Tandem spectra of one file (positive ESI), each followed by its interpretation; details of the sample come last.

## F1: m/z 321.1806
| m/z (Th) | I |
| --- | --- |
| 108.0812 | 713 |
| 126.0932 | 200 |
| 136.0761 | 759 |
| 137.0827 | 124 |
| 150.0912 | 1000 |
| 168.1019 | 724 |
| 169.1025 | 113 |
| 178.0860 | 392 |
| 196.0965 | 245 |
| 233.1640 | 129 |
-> C17H25N2O4+; most likely C17H24N2O4 as [M+H]+. No structure assigned. Observed at 5.1 min.
Peak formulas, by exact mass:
108.0812 C7H10N+
126.0932 C7H12NO+
136.0761 C8H10NO+
137.0827 C5H13O4+
150.0912 C9H12NO+
168.1019 C9H14NO2+
178.0860 C10H12NO2+
196.0965 C10H14NO3+
233.1640 C14H21N2O+ (C3H4O3 lost)

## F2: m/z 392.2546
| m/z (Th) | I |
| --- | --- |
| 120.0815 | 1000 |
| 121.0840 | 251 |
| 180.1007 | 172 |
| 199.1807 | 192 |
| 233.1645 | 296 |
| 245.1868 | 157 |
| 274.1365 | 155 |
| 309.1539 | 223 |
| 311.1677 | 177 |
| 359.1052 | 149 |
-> Tentative composition C21H34N3O4+. Observed at 4.7 min.

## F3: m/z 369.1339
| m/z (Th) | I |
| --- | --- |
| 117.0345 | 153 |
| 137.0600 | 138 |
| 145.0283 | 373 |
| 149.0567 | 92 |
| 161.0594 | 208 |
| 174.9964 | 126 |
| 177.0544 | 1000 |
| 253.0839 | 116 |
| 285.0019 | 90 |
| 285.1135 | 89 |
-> [M+H]+ of C21H20O6; a weak lead is curcumin, COc1cc(C=CC(=O)CC(=O)C=Cc2ccc(O)c(OC)c2)ccc1O or something close to it. Observed at 7.7 min.
Peak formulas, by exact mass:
117.0345 C8H5O+
137.0600 C8H9O2+
145.0283 C9H5O2+
161.0594 C10H9O2+
177.0544 C10H9O3+
253.0839 C16H13O3+
285.1135 C17H17O4+ (C4H4O2 lost)

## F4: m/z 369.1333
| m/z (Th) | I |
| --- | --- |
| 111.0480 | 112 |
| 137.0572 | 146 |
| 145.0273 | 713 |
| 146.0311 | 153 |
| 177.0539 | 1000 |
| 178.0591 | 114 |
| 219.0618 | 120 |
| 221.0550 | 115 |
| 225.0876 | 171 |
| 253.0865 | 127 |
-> C21H21O6+; most likely C21H20O6 as [M+H]+. No structure assigned. Observed at 7.7 min.
Ranked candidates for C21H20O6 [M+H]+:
COc1ccc(C=CC(=O)CC(=O)C=Cc2ccc(O)c(OC)c2)cc1O 0.04
COc1cc(C=CC(=O)CC(=O)C=Cc2ccc(O)c(CO)c2)ccc1O 0.04
COc1ccc(C=CC(=O)CC(=O)C=Cc2cccc(O)c2OC)cc1O 0.03
not listed 0.89
Peak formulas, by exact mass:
145.0273 C9H5O2+
177.0539 C10H9O3+
253.0865 C16H13O3+

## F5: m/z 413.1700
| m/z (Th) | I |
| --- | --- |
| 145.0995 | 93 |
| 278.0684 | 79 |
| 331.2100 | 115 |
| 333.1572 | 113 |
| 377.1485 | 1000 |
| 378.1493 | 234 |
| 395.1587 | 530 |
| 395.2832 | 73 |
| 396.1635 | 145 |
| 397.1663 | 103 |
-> C22H25N2O6+; most likely C22H24N2O6 as [M+H]+. No structure assigned. A better scan would help confirm this. Observed at 5.8 min.
Peak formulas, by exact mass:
145.0995 C11H13+
377.1485 C22H21N2O4+ (2 H2O lost)
395.1587 C22H23N2O5+ (H2O lost)

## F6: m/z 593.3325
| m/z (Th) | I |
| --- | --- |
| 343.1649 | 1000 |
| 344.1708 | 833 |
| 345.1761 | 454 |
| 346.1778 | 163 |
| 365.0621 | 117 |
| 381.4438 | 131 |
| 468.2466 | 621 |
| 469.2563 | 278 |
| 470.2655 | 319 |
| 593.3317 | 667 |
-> C33H45N4O6+; most likely C33H44N4O6 as [M+H]+. No structure assigned. Likely class: Tetrapyrroles and derivatives. Observed at 5.3 min.
Ranked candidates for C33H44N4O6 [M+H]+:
CCC1=C(C)C(=O)NC1CC1=NC(=Cc2[nH]c(CC3NC(=O)C(CC)C3C)c(C)c2CCC(=O)O)C(CCC(=O)O)=C1C (in silico) 0.12
CCC=C(C)C(Cc1[nH]c(C=C2N=C(CC3NC(=O)C(C)=C3CC)C(C)=C2CCC(=O)O)c(CCC(=O)O)c1C)NC=O 0.04
not listed 0.84
Peak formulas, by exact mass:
345.1761 C14H25N4O6+
468.2466 C26H34N3O5+
469.2563 C28H37O6+
593.3317 C33H45N4O6+ precursor

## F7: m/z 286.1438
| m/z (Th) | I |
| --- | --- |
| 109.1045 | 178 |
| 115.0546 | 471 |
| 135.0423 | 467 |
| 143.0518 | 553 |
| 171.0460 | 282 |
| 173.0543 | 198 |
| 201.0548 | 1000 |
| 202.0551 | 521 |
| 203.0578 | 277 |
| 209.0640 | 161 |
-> [M+H]+ of C17H19NO3; a weak lead is Piperine, O=C(C=CC=Cc1ccc2c(c1)OCO2)N1CCCCC1 or something close to it. Much of the strong signal is not assigned to this ion. Observed at 7.6 min.

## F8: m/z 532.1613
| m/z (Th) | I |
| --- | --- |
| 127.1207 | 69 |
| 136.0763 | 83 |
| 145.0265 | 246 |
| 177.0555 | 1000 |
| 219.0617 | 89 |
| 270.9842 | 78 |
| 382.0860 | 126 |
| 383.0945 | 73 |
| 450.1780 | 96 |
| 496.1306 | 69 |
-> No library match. Candidate ion formulas, none certain: C24H31NNaO9S+, score 0.13. Observed at 5.9 min.

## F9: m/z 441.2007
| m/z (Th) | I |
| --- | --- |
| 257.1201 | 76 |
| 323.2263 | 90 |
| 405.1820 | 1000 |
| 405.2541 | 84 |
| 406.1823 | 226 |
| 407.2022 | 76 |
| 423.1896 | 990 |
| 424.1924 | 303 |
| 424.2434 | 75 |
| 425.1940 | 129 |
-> Tentative composition C24H29N2O6+. Observed at 6.8 min.
Peak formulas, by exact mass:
405.1820 C24H25N2O4+ (2 H2O lost)
423.1896 C24H27N2O5+ (H2O lost)

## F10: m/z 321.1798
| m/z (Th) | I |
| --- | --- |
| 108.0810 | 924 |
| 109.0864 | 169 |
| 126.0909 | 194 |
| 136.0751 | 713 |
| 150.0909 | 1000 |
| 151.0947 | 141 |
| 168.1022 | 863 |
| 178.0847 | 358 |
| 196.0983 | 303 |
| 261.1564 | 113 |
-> C17H25N2O4+; most likely C17H24N2O4 as [M+H]+. No structure assigned. Observed at 5.1 min.
Peak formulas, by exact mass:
108.0810 C7H10N+
126.0909 C7H12NO+
136.0751 C8H10NO+
150.0909 C9H12NO+
168.1022 C9H14NO2+
178.0847 C10H12NO2+
196.0983 C10H14NO3+

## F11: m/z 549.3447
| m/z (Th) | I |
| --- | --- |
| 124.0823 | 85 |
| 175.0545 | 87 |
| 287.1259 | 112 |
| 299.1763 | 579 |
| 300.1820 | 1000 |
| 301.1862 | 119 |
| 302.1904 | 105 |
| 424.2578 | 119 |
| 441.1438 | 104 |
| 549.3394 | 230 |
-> C32H45N4O4+; most likely C32H44N4O4 as [M+H]+. No structure assigned. Likely class: Tetrapyrroles and derivatives. A better scan would help confirm this. Observed at 6.1 min.
Peak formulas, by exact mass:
302.1904 C22H24N+
424.2578 C25H34N3O3+
549.3394 C32H45N4O4+ precursor

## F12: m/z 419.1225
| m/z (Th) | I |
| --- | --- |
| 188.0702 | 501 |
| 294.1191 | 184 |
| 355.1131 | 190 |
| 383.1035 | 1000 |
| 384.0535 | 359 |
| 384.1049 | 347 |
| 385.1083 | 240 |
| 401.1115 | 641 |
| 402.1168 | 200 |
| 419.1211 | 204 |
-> Tentative composition C23H19N2O6+. A better scan would help confirm this. Observed at 5.0 min.

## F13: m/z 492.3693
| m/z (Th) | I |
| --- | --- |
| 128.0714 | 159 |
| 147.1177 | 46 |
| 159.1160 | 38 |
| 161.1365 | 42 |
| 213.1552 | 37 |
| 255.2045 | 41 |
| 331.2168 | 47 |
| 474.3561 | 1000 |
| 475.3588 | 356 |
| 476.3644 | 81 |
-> Tentative composition C29H50NO5+. A better scan would help confirm this. Observed at 5.0 min.
Peak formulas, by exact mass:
128.0714 C6H10NO2+
147.1177 C11H15+
474.3561 C29H48NO4+ (H2O lost)

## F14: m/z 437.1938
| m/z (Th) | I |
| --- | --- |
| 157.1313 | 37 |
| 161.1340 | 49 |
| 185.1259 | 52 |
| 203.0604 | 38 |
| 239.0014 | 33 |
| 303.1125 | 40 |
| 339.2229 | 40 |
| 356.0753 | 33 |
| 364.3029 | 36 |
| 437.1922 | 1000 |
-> Tentative composition C24H30NaO6+. A better scan would help confirm this. Observed at 7.7 min.

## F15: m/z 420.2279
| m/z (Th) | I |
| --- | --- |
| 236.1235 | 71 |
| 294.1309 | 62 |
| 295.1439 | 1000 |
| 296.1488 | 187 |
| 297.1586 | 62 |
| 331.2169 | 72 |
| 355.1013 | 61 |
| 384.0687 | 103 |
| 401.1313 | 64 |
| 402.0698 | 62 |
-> C25H30N3O3+; most likely C25H29N3O3 as [M+H]+. No structure assigned. A better scan would help confirm this. Observed at 5.3 min.
Peak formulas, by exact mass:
294.1309 C22H16N+
295.1439 C18H19N2O2+
297.1586 C18H21N2O2+
331.2169 C23H27N2+ (C2H3NO3 lost)

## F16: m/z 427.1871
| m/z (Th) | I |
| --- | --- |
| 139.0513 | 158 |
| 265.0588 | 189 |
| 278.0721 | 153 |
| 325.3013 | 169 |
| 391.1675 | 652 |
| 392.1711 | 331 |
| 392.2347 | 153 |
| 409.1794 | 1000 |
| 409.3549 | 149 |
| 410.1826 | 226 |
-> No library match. Candidate ion formulas, none certain: C23H27N2O6+, score 0.58. Top candidate: [M+H]+ of C23H26N2O6. Assuming C23H27N2O6+: peaks explained: 409.1794 C23H25N2O5+, 391.1675 C23H23N2O4+, 265.0588 C15H9N2O3+, 139.0513 C6H7N2O2+. Precursor loses H2O to 409.1794, 2 H2O to 391.1675. Observed at 6.7 min.

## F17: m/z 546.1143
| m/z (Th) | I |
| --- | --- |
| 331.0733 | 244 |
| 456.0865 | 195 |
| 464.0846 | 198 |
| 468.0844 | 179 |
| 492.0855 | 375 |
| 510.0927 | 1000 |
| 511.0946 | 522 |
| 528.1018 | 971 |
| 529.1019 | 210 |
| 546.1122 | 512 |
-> C27H20N3O10+; most likely C27H19N3O10 as [M+H]+. No structure assigned. A better scan would help confirm this. Observed at 7.7 min.
Peak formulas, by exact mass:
456.0865 C24H14N3O7+ (C3H6O3 lost)
464.0846 C26H14N3O6+ (CH6O4 lost)
468.0844 C25H14N3O7+ (C2H6O3 lost)
492.0855 C27H14N3O7+ (3 H2O lost)
510.0927 C27H16N3O8+ (2 H2O lost)
528.1018 C27H18N3O9+ (H2O lost)
546.1122 C27H20N3O10+ precursor

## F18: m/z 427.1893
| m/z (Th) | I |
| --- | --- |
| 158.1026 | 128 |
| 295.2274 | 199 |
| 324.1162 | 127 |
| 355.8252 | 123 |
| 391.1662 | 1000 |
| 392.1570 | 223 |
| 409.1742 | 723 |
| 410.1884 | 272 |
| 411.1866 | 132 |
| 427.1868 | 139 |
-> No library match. Formula: undetermined. Precursor loses 2 H2O to 391.1662. Observed at 6.7 min.

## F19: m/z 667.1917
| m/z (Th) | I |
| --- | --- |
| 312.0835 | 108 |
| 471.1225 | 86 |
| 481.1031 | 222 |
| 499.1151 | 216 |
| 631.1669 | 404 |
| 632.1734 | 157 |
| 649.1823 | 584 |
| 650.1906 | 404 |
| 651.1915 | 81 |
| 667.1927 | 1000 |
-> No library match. Candidate ion formulas, none certain: C36H31N2O11+, score 0.10. Precursor loses H2O to 649.1823, 2 H2O to 631.1669. Observed at 4.8 min.

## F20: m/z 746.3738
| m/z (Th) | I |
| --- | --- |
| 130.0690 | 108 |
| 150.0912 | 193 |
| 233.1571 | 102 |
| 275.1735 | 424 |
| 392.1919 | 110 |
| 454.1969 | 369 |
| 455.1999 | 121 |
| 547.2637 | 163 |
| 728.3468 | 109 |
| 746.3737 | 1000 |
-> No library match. Candidate ion formulas, none certain: C34H61NNaO13S+, score 0.26. Observed at 5.9 min.

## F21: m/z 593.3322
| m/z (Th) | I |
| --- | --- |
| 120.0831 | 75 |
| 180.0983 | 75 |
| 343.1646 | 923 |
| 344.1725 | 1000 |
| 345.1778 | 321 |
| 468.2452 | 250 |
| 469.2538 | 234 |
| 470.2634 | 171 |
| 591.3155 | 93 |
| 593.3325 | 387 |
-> C33H45N4O6+; most likely C33H44N4O6 as [M+H]+. No structure assigned. Likely class: Tetrapyrroles and derivatives. Observed at 5.4 min.
Ranked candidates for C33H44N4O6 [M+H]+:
CCC1=C(C)C(=O)NC1CC1=NC(=Cc2[nH]c(CC3NC(=O)C(CC)C3C)c(C)c2CCC(=O)O)C(CCC(=O)O)=C1C (in silico) 0.12
CCC=C(C)C(Cc1[nH]c(C=C2N=C(CC3NC(=O)C(C)=C3CC)C(C)=C2CCC(=O)O)c(CCC(=O)O)c1C)NC=O 0.04
not listed 0.84
Peak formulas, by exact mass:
180.0983 C5H14N3O4+
468.2452 C26H34N3O5+
470.2634 C26H36N3O5+
593.3325 C33H45N4O6+ precursor

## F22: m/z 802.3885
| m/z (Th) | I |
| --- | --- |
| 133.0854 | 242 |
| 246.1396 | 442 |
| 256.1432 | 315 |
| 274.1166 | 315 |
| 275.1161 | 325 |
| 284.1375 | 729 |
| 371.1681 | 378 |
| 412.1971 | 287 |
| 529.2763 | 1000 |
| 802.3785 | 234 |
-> C40H52N9O9+; most likely C40H51N9O9 as [M+H]+. No structure assigned. Likely class: Carboxylic acids and derivatives. A better scan would help confirm this. Observed at 5.3 min.
Ranked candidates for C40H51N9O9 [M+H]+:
CC(C)C(NC(=O)C(CCC(N)=O)NC(=O)C(Cc1c[nH]c2ccccc12)NC(=O)C1CCCN1C(=O)C(Cc1c[nH]c2ccccc12)NC(=O)C(N)CO)C(=O)O (in silico) 0.14
not listed 0.86

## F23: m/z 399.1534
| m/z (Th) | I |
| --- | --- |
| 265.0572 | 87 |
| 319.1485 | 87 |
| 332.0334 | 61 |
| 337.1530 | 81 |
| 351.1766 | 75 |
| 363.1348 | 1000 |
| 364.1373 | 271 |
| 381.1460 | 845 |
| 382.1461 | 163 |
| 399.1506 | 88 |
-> C21H23N2O6+; most likely C21H22N2O6 as [M+H]+. No structure assigned. Observed at 5.2 min.
Peak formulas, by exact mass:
337.1530 C20H21N2O3+ (CH2O3 lost)
363.1348 C21H19N2O4+ (2 H2O lost)
381.1460 C21H21N2O5+ (H2O lost)
399.1506 C21H23N2O6+ precursor

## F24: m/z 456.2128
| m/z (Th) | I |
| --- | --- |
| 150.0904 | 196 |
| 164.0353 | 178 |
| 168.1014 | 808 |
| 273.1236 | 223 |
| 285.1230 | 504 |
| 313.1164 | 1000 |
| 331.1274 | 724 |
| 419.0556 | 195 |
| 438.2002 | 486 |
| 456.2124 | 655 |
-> C24H30N3O6+; most likely C24H29N3O6 as [M+H]+. No structure assigned. Observed at 5.0 min.
Peak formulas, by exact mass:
150.0904 C9H12NO+
164.0353 C8H6NO3+
168.1014 C9H14NO2+
273.1236 C15H17N2O3+
285.1230 C16H17N2O3+
313.1164 C17H17N2O4+
331.1274 C17H19N2O5+
438.2002 C24H28N3O5+ (H2O lost)
456.2124 C24H30N3O6+ precursor

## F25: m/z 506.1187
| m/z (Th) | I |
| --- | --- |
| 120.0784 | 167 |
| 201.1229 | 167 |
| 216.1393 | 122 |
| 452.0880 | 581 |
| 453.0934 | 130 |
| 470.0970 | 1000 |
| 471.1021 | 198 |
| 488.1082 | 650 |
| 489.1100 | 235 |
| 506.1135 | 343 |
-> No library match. Formula: undetermined. Precursor loses H2O to 488.1082, 2 H2O to 470.0970, 3 H2O to 452.0880. Observed at 4.8 min.

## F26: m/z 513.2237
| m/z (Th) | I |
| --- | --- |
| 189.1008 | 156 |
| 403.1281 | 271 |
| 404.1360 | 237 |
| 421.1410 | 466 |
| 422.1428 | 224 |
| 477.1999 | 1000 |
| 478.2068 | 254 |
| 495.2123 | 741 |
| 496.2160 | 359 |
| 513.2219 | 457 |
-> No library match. Formula: undetermined. Precursor loses H2O to 495.2123, 2 H2O to 477.1999. Observed at 6.6 min.

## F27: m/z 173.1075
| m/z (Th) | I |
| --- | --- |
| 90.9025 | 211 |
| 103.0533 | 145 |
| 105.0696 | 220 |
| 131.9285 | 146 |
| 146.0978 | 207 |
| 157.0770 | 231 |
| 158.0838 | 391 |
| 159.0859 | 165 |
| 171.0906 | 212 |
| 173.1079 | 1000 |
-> Ion formula C11H13N2+; adduct and structure open. Observed at 5.6 min.

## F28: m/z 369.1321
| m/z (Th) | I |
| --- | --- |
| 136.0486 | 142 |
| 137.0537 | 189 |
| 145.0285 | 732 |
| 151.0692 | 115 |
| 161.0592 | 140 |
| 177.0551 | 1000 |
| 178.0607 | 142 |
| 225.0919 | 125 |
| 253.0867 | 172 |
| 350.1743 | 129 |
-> C21H21O6+; most likely C21H20O6 as [M+H]+. No structure assigned. Observed at 6.2 min.
Peak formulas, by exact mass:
145.0285 C9H5O2+
161.0592 C10H9O2+
177.0551 C10H9O3+
225.0919 C15H13O2+
253.0867 C16H13O3+

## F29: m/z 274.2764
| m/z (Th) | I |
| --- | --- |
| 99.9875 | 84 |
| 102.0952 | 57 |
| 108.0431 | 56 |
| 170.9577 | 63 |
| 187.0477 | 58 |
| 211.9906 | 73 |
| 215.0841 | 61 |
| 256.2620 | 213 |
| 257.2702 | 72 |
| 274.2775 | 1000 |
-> Tentative composition C16H36NO2+. A better scan would help confirm this. Observed at 7.0 min.

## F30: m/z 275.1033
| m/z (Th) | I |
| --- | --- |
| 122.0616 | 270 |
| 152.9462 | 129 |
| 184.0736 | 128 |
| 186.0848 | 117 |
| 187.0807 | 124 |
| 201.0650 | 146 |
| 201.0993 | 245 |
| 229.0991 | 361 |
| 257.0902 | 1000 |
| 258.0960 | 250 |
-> C14H15N2O4+; most likely C14H14N2O4 as [M+H]+. No structure assigned. A better scan would help confirm this. Observed at 5.5 min.
Peak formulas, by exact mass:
122.0616 C7H8NO+
201.0650 C11H9N2O2+ (C3H6O2 lost)
229.0991 C13H13N2O2+ (CH2O2 lost)
257.0902 C14H13N2O3+ (H2O lost)

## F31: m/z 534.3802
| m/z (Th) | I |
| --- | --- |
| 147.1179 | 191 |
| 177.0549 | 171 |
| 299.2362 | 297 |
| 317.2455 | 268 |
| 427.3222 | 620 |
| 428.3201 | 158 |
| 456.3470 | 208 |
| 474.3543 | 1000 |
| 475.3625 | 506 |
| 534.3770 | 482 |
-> Tentative composition C31H52NO6+. Observed at 6.2 min.
Peak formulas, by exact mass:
147.1179 C11H15+
177.0549 C10H9O3+
299.2362 C21H31O+
317.2455 C21H33O2+
427.3222 C28H43O3+
428.3201 C27H42NO3+
456.3470 C29H46NO3+ (C2H6O3 lost)
474.3543 C29H48NO4+ (C2H4O2 lost)
534.3770 C31H52NO6+ precursor

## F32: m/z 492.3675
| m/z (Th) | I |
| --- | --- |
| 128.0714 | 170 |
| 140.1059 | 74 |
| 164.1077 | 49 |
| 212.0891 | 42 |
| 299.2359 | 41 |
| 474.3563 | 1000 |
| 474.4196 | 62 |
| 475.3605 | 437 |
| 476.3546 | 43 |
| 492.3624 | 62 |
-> C29H50NO5+; most likely C29H49NO5 as [M+H]+. No structure assigned. Likely class: Steroids and steroid derivatives. A better scan would help confirm this. Observed at 5.2 min.
Peak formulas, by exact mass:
128.0714 C6H10NO2+
140.1059 C8H14NO+
164.1077 C10H14NO+
299.2359 C21H31O+
474.3563 C29H48NO4+ (H2O lost)

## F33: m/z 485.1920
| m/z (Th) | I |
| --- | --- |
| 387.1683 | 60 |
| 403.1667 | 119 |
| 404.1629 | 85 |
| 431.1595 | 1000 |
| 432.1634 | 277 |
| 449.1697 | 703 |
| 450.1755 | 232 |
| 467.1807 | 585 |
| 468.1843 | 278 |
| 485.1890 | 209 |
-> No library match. Candidate ion formulas, none certain: C25H29N2O8+, score 0.46. Precursor loses H2O to 467.1807, 2 H2O to 449.1697, 3 H2O to 431.1595. Observed at 5.2 min.

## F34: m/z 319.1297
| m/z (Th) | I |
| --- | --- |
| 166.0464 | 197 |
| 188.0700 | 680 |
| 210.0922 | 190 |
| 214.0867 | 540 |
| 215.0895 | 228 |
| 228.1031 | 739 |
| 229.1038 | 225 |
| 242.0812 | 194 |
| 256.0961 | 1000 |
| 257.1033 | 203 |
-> C16H19N2O5+; most likely C16H18N2O5 as [M+H]+. No structure assigned. Observed at 4.8 min.
Peak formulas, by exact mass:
188.0700 C11H10NO2+
210.0922 C14H12NO+
214.0867 C13H12NO2+
228.1031 C14H14NO2+ (C2H5NO3 lost)
242.0812 C14H12NO3+ (C2H7NO2 lost)
256.0961 C15H14NO3+ (CH5NO2 lost)

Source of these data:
Source: Homo sapiens
MS platform: maXis
Study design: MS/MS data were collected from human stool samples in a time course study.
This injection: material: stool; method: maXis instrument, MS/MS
Title: Human Stool Study from Human Stool
Keywords: Human, Time Course, Stool
